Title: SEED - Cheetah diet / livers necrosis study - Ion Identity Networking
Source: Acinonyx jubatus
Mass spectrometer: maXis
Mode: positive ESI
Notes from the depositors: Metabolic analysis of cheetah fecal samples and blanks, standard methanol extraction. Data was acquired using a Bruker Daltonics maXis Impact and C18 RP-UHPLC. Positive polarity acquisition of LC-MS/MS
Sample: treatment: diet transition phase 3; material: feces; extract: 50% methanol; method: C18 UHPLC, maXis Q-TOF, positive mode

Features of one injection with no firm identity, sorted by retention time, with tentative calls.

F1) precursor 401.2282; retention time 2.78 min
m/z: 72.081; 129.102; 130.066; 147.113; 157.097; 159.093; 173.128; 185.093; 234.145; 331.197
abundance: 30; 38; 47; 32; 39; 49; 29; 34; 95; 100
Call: Fragments with one fitting formula: 147.113 C6H15N2O2+, 130.066 C9H8N+, 72.081 C4H10N+.

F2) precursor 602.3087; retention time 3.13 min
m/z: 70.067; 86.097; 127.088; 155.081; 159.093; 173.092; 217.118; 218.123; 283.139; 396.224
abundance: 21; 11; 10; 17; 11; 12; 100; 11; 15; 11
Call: Fragments with one fitting formula: 173.092 C7H13N2O3+, 159.093 C10H11N2+, 86.097 C5H12N+.

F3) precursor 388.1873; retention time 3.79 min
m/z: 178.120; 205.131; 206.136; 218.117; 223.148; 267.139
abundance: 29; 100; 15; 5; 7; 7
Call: Candidate ion formulas, none certain: C20H26N3O5+ 0.63. If right, neutral C20H25N3O5, [M+H]+. If C20H26N3O5+: fragment formulas: 267.139 C18H19O2+, 223.148 C17H19+.

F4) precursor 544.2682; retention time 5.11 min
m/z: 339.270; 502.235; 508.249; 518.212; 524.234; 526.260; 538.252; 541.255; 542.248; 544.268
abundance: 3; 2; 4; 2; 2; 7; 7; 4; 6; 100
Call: Precursor loses H2O to 526.260, 2 H2O to 508.249.
